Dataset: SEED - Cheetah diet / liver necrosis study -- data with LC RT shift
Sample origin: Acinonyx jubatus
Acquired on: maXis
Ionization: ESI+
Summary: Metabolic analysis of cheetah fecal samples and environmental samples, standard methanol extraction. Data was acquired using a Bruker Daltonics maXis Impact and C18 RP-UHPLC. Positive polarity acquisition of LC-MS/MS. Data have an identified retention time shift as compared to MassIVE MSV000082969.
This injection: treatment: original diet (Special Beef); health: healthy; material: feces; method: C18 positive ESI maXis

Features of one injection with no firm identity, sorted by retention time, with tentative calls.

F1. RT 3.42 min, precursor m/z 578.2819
578.2805 ... 100% (C27H40N5O9+ (precursor)); 177.0540 ... 60% (C10H9O3+); 481.2235 ... 17%; 201.1240 ... 13% (C9H17N2O3+); 534.2513 ... 13%; 309.0994 ... 11%; 86.0972 ... 10% (C5H12N+); 173.0927 ... 10% (C7H13N2O3+); 229.1182 ... 9% (C10H17N2O4+); 334.1723 ... 9% (C12H24N5O6+); 136.0763 ... 8% (C8H10NO+); 338.1693 ... 8%; 560.2688 ... 7%; 155.0794 ... 7% (C5H9N5O+•); 178.0580 ... 7%; 217.1374 ... 6%; 482.2339 ... 6%; 116.0704 ... 5% (C5H10NO2+); 437.1994 ... 5%; 129.1017 ... 5% (C6H13N2O+); 463.2157 ... 5%; 230.1178 ... 4% (C14H16NO2+); 110.0715 ... 4% (C5H8N3+); 235.1037 ... 4% (C7H15N4O5+); 225.1235 ... 4% (C11H17N2O3+); 263.1390 ... 4% (C14H19N2O3+); 245.1299 ... 4%; 153.1029 ... 4% (C8H13N2O+); 231.1171 ... 4% (C18H15+); 189.0887 ... 3%; 133.0654 ... 3% (C9H9O+); 70.0652 ... 3% (C4H8N+); 137.0581 ... 3%; 535.2578 ... 3%; 435.2238 ... 3% (C21H31N4O6+); 344.1586 ... 3%
Interpretation: C27H40N5O9+; most likely C27H39N5O9 as [M+H]+. No structure assigned. Likely class: Polypeptides. A better scan would help confirm this.
Candidates for C27H39N5O9 [M+H]+, with the chance of each: CC(C)CC(NC(=O)C(Cc1ccccc1)NC(=O)C(N)CC(=O)O)C(=O)N1CCCC1C(=O)NC(CO)C(=O)O (in silico) (0.10); CCC(C)C(NC(=O)C(Cc1ccccc1)NC(=O)C(N)CC(=O)O)C(=O)N1CCCC1C(=O)NC(CO)C(=O)O (in silico) (0.06); not listed (0.84)

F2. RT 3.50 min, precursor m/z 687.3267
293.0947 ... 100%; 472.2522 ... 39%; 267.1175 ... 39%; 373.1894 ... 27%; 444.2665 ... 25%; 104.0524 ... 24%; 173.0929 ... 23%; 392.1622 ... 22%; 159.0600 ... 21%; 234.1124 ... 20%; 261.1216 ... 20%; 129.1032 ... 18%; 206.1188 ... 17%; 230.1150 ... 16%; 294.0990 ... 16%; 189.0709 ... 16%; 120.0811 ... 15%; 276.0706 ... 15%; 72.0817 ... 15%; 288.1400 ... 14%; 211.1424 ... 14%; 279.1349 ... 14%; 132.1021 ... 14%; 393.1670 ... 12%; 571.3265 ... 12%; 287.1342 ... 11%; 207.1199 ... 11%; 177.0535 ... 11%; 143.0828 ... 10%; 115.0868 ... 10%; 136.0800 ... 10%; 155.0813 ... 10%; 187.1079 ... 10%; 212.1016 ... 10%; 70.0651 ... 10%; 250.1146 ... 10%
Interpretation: Small ions: 155.0813 C7H11N2O2+, 132.1021 C6H14NO2+, 120.0811 C8H10N+, 115.0868 C5H11N2O+, 70.0651 C4H8N+.

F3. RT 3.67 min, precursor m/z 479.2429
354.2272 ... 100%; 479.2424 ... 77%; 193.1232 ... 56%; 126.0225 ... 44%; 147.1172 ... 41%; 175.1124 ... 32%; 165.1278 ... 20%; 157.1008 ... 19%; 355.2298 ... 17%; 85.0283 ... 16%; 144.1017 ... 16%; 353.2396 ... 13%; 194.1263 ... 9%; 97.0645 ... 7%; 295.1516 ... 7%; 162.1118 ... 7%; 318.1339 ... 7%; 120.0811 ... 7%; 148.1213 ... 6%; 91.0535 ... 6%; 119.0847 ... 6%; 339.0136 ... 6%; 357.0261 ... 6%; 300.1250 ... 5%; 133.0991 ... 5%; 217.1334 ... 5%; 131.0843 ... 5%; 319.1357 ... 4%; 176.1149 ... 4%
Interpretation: Small ions: 165.1278 C11H17O+, 157.1008 C12H13+, 147.1172 C11H15+, 144.1017 C7H14NO2+, 120.0811 C8H10N+, 97.0645 C6H9O+, 85.0283 C4H5O2+.

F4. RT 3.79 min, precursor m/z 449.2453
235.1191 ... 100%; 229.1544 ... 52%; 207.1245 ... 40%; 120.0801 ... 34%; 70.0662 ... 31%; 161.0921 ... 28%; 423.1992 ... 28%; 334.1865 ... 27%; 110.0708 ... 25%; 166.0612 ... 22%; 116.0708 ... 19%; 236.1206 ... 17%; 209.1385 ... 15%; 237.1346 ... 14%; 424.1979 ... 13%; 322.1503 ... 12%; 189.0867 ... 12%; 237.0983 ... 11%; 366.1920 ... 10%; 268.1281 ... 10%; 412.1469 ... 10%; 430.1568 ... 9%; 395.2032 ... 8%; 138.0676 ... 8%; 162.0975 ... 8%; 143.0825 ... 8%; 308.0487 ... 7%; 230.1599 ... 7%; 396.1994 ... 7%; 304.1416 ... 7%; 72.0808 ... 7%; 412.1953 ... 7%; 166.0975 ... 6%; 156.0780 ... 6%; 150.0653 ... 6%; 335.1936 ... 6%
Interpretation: Reads as magnesium adduct ion (MgC17H37N4O8+).

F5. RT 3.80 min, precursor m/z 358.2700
86.0968 ... 100% (C5H12N+); 199.1811 ... 59% (C11H23N2O+); 245.1850 ... 14%; 132.1002 ... 8%; 187.1430 ... 5%; 200.1831 ... 5%; 87.0996 ... 4%
Interpretation: C18H36N3O4+; most likely C18H35N3O4 as [M+H]+. No structure assigned.
Candidates for C18H35N3O4 [M+H]+, with the chance of each: Leu-leu-leu, CC(C)CC(N)C(=O)NC(CC(C)C)C(=O)NC(CC(C)C)C(=O)O (0.15); Ile-Ile-Ile, CCC(C)C(N)C(=O)NC(C(=O)NC(C(=O)O)C(C)CC)C(C)CC (0.04); not listed (0.81)

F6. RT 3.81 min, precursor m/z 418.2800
418.2790 ... 100% (C21H40NO7+ (precursor)); 193.1590 ... 69% (C13H21O+); 221.1533 ... 48% (C14H21O2+); 85.0282 ... 27% (C4H5O2+); 416.2642 ... 26%; 175.1481 ... 26% (C13H19+); 239.1639 ... 23% (C14H23O3+); 400.2695 ... 21% (C21H38NO6+ (H2O lost)); 99.0800 ... 17% (C6H11O+); 144.1024 ... 16% (C7H14NO2+); 195.1378 ... 13% (C12H19O2+); 155.1060 ... 12% (C9H15O2+); 137.0945 ... 10%; 133.1014 ... 8% (C10H13+); 79.0554 ... 8%; 125.0595 ... 8% (C7H9O2+); 222.1569 ... 8%; 97.0646 ... 8% (C6H9O+); 161.1321 ... 7% (C12H17+); 141.1254 ... 7%; 194.1622 ... 7%; 197.1536 ... 7% (C12H21O2+); 95.0862 ... 6% (C7H11+); 127.1102 ... 6%; 123.0795 ... 6% (C8H11O+); 176.1509 ... 6%; 169.1229 ... 5% (C10H17O2+); 109.1005 ... 5% (C8H13+); 113.0588 ... 5% (C6H9O2+); 203.1427 ... 5% (C14H19O+); 121.1013 ... 5% (C9H13+); 177.1281 ... 5% (C12H17O+); 213.1501 ... 5%; 197.0834 ... 4%; 179.1446 ... 4%; 86.0961 ... 4% (C5H12N+)
Interpretation: C21H40NO7+; most likely C21H39NO7 as [M+H]+. No structure assigned.

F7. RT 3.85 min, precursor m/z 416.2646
416.2629 ... 100% (C21H38NO7+ (precursor)); 195.1383 ... 74% (C12H19O2+); 141.1284 ... 63% (C9H17O+); 193.1590 ... 28% (C13H21O+); 159.0914 ... 28%; 144.1016 ... 25% (C7H14NO2+); 221.1558 ... 24%; 169.1226 ... 22% (C10H17O2+); 120.0804 ... 18% (C8H10N+); 99.0805 ... 17% (C6H11O+); 237.1488 ... 17% (C14H21O3+); 85.0280 ... 17% (C4H5O2+); 81.0333 ... 17% (C5H5O+); 155.1072 ... 16% (C9H15O2+); 239.1649 ... 15% (C14H23O3+); 127.0860 ... 14%; 181.0489 ... 12% (C9H9O4+); 123.0452 ... 12%; 400.2708 ... 11%; 175.1472 ... 11%; 219.1372 ... 11% (C14H19O2+); 132.0807 ... 11% (C9H10N+); 255.1555 ... 9%; 95.0873 ... 8%; 133.1014 ... 8% (C10H13+); 142.1311 ... 8%; 130.0649 ... 8% (C9H8N+); 135.0802 ... 8% (C9H11O+); 139.1106 ... 8%; 110.0680 ... 8%; 170.1251 ... 7%; 125.0596 ... 7% (C7H9O2+); 144.0818 ... 7% (C10H10N+); 301.1512 ... 7%; 213.1412 ... 7%; 125.0970 ... 6% (C8H13O+)
Interpretation: Tentative composition C21H38NO7+. This ion alone may not settle the call.

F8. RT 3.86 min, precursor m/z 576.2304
209.1328 ... 100% (C16H17+); 476.2459 ... 97% (C26H38NO5S+ (H4O4S lost)); 351.2317 ... 62% (C24H31O2+); 333.2222 ... 62% (C24H29O+); 126.0220 ... 36% (C2H8NO3S+); 210.1361 ... 25%; 574.2410 ... 25%; 86.0967 ... 25% (C5H12N+); 477.2544 ... 25% (C26H39NO5S+•); 334.2256 ... 24%; 215.1402 ... 22%; 522.2237 ... 15%; 171.1158 ... 15%; 293.1918 ... 15%; 155.0864 ... 14% (C12H11+); 335.2344 ... 13%; 227.1413 ... 13%; 570.2457 ... 13%; 129.1037 ... 13%; 458.2339 ... 12% (C23H38O7S+•); 352.2346 ... 12%; 110.0705 ... 12%; 478.2534 ... 11%; 315.2109 ... 11% (C24H27+); 120.0809 ... 11% (C8H10N+); 157.0975 ... 10%; 573.2539 ... 10%; 277.1608 ... 10%; 294.2012 ... 10%; 143.1196 ... 9%; 233.1566 ... 9% (C12H25O2S+); 197.1347 ... 9%; 323.2420 ... 9% (C16H35O6+); 175.1131 ... 8%; 177.0549 ... 8% (C10H9O3+); 229.1223 ... 8% (C15H17O2+)
Interpretation: Tentative composition C26H42NO9S2+.

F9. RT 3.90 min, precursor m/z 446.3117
446.3114 ... 100% (C23H44NO7+ (precursor)); 85.0291 ... 41% (C4H5O2+); 125.0596 ... 25% (C7H9O2+); 229.1110 ... 10%; 144.1026 ... 10% (C7H14NO2+); 81.0697 ... 9% (C6H9+); 127.0760 ... 9% (C7H11O2+); 99.0804 ... 9% (C6H11O+); 143.0710 ... 8% (C7H11O3+); 167.1040 ... 7%; 188.0762 ... 6%; 121.1013 ... 5% (C9H13+); 133.1011 ... 5% (C10H13+); 249.1849 ... 5%; 302.1352 ... 4% (C14H22O7+•); 159.0910 ... 4%; 444.2932 ... 4%; 120.0836 ... 4%; 145.1032 ... 4%; 131.0858 ... 4% (C10H11+); 231.1726 ... 4%; 79.0542 ... 4% (C6H7+); 93.0697 ... 3% (C7H9+); 139.1101 ... 3%; 193.1267 ... 3%; 348.0792 ... 3%; 288.1748 ... 3%; 95.0866 ... 3%; 316.1649 ... 3%; 119.0884 ... 3%; 107.0862 ... 2% (C8H11+); 428.3048 ... 2%; 203.1762 ... 2%; 273.1831 ... 2%; 229.1530 ... 2%; 289.1909 ... 2%
Interpretation: C23H44NO7+; most likely C23H43NO7 as [M+H]+. No structure assigned. Likely class: Fatty Acyls.

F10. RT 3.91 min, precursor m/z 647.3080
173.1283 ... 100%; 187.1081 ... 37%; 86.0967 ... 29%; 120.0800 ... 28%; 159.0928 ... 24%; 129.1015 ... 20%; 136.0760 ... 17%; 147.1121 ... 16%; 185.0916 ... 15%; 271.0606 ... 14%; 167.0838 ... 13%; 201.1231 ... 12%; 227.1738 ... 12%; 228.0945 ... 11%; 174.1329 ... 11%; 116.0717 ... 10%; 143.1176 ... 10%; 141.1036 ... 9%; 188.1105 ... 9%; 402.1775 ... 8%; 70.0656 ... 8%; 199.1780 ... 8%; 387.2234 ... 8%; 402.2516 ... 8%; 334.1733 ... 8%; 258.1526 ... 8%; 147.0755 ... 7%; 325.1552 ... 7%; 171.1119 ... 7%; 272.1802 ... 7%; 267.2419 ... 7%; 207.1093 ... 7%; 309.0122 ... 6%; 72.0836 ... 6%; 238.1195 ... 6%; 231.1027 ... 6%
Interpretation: Small ions: 173.1283 C8H17N2O2+, 143.1176 C7H15N2O+, 136.0760 C8H10NO+, 86.0967 C5H12N+, 70.0656 C4H8N+. Commonly read as 136.0760 (tyrosine immonium), 86.0967 (leucine or isoleucine immonium), though other structures fit.

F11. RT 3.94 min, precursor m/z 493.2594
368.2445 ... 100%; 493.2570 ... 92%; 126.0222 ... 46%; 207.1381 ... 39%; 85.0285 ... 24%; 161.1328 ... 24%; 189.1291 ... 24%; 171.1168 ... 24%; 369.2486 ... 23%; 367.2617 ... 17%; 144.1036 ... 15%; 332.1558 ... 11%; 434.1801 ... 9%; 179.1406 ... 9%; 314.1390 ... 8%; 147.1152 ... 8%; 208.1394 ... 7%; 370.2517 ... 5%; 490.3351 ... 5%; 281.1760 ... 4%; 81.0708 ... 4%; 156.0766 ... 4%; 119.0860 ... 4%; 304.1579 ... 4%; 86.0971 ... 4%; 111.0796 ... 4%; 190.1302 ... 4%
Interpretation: Small ions: 171.1168 C13H15+, 161.1328 C12H17+, 85.0285 C4H5O2+.

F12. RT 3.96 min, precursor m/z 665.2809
474.1664 ... 100% (C26H24N3O6+); 615.2411 ... 90%; 475.1721 ... 78% (C23H27N2O9+); 303.1325 ... 60%; 476.1776 ... 55%; 313.1174 ... 49%; 616.2439 ... 43%; 204.0645 ... 40% (C9H8N4O2+•); 345.1425 ... 34% (C15H23NO8+•); 140.0705 ... 30% (C7H10NO2+); 159.0914 ... 26% (C10H11N2+); 285.1206 ... 23% (C13H19NO6+•); 314.1195 ... 22%; 506.1968 ... 19% (C32H28NO5+); 301.1177 ... 17% (C16H17N2O4+); 271.0584 ... 16% (C13H9N3O4+•); 287.1343 ... 15%; 120.0799 ... 14% (C8H10N+); 416.1605 ... 14% (C24H22N3O4+); 434.1664 ... 14%; 319.1277 ... 14%; 304.1367 ... 13%; 187.1432 ... 13%; 507.2012 ... 13% (C29H31O8+); 597.2344 ... 12% (C33H33N4O7+ (CH8O3 lost)); 415.1558 ... 12%; 617.2560 ... 12%; 446.1848 ... 11% (C26H26N2O5+•); 477.1873 ... 10% (C23H29N2O9+); 86.0968 ... 10% (C5H12N+); 431.1765 ... 10% (C17H27N4O9+); 174.0543 ... 10% (C10H8NO2+); 116.0712 ... 9% (C5H10NO2+); 244.1176 ... 9% (C11H18NO5+); 371.2136 ... 9%; 429.1664 ... 9% (C22H25N2O7+)
Interpretation: C34H41N4O10+; most likely C34H40N4O10 as [M+H]+. No structure assigned. Likely class: Tetrapyrroles and derivatives.

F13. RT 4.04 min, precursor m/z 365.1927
123.0807 ... 100% (C8H11O+); 84.0814 ... 82% (C5H10N+); 171.0839 ... 51% (C9H15OS+); 130.0861 ... 44% (C6H12NO2+); 254.1571 ... 33% (C14H24NOS+); 219.0867 ... 29% (C10H19OS2+); 317.1892 ... 21% (C15H29N2O3S+ (CH4S lost)); 95.0860 ... 18% (C7H11+); 126.0216 ... 18% (C2H8NO3S+); 147.1123 ... 16% (C6H15N2O2+); 287.0533 ... 11%; 365.1968 ... 8% (C16H33N2O3S2+ (precursor)); 206.1524 ... 8%; 124.0842 ... 7%; 85.0844 ... 5%; 156.0656 ... 5% (C7H10NO3+); 163.1473 ... 5% (C12H19+); 129.1019 ... 5% (C6H13N2O+); 241.0501 ... 4%; 195.1782 ... 4%; 220.0915 ... 4%; 288.0547 ... 4%
Interpretation: C16H33N2O3S2+; most likely C16H32N2O3S2 as [M+H]+. No structure assigned. Likely class: Carboxylic acids and derivatives.
Candidates for C16H32N2O3S2 [M+H]+, with the chance of each: CSCCC(CCCCC(=O)NCCCCC(N)C(=O)O)SC (in silico) (0.18); not listed (0.82)

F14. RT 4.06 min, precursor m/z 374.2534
374.2538 ... 100% (C19H36NO6+ (precursor)); 135.1165 ... 76% (C10H15+); 153.1264 ... 32%; 127.1120 ... 24% (C8H15O+); 297.1689 ... 20% (C16H25O5+ (C3H11NO lost)); 144.1021 ... 19% (C7H14NO2+); 171.1375 ... 15% (C10H19O2+); 107.0854 ... 15% (C8H11+); 97.0640 ... 13% (C6H9O+); 85.0291 ... 11% (C4H5O2+); 109.1005 ... 9% (C8H13+); 93.0707 ... 8% (C7H9+); 111.0805 ... 7% (C7H11O+); 213.0791 ... 7%; 195.1364 ... 7%; 136.1214 ... 6%; 133.1015 ... 5% (C10H13+); 181.0960 ... 5%; 95.0851 ... 5% (C7H11+); 145.0501 ... 5% (C6H9O4+); 147.1178 ... 4% (C11H15+); 149.1326 ... 4% (C11H17+); 188.0741 ... 4%; 113.0976 ... 4%; 81.0694 ... 4% (C6H9+); 302.1452 ... 4%; 69.0710 ... 3%; 298.1722 ... 3%; 132.0105 ... 3%
Interpretation: C19H36NO6+; most likely C19H35NO6 as [M+H]+. No structure assigned.
Candidates for C19H35NO6 [M+H]+, with the chance of each: CCCCCC(O)C1CCC(CC(=O)OC(CC(=O)[O-])C[N+](C)(C)C)O1 (in silico) (0.12); not listed (0.88)

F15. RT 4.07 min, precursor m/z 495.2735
495.2744 ... 100% (C22H43N2O8S+ (precursor)); 370.2581 ... 99% (C20H36NO5+); 209.1325 ... 83%; 126.0220 ... 50% (C2H8NO3S+); 85.0291 ... 32% (C4H5O2+); 333.2204 ... 31% (C16H33N2O3S+); 245.1749 ... 28% (C13H25O4+); 351.2312 ... 23% (C16H35N2O4S+); 371.2594 ... 21%; 227.1637 ... 19% (C13H23O3+); 316.1557 ... 16%; 369.2726 ... 15%; 283.1889 ... 15%; 163.1487 ... 14% (C12H19+); 173.1325 ... 14% (C13H17+); 227.1402 ... 13%; 181.1573 ... 13%; 210.1339 ... 13%; 334.1697 ... 11%; 144.1022 ... 10% (C7H14NO2+); 208.0632 ... 10%; 476.2441 ... 9%; 311.1862 ... 9% (C17H27O5+); 458.2371 ... 8%; 215.1409 ... 7%; 173.0967 ... 6% (C12H13O+); 241.1533 ... 6%; 226.1807 ... 5% (C13H24NO2+); 155.0845 ... 5%; 246.1770 ... 5%; 270.2065 ... 5% (C15H28NO3+); 372.2637 ... 5%; 183.1156 ... 5%; 329.1964 ... 5% (C17H29O6+); 335.1682 ... 5% (C19H27O3S+); 223.1493 ... 5%
Interpretation: C22H43N2O8S+; most likely C22H42N2O8S as [M+H]+. No structure assigned. A better scan would help confirm this.
Candidates for C22H42N2O8S [M+H]+, with the chance of each: C[N+](C)(C)CC(CC(=O)[O-])OC(=O)CCCCCCCCCCCC(=O)NCCS(=O)(=O)O (in silico) (0.17); not listed (0.83)

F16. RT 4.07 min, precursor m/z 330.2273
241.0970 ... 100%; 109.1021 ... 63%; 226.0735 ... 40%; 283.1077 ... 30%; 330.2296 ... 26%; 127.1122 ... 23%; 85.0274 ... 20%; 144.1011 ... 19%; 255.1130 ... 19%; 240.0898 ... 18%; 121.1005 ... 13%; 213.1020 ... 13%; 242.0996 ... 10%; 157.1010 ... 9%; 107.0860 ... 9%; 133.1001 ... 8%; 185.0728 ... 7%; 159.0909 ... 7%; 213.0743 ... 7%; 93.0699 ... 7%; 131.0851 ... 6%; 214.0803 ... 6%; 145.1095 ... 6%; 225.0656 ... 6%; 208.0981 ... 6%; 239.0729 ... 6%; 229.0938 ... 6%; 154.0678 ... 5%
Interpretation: Ion formula C17H32NO5+; adduct and structure open. A better scan would help confirm this. Much of the strong signal is not assigned to this ion.
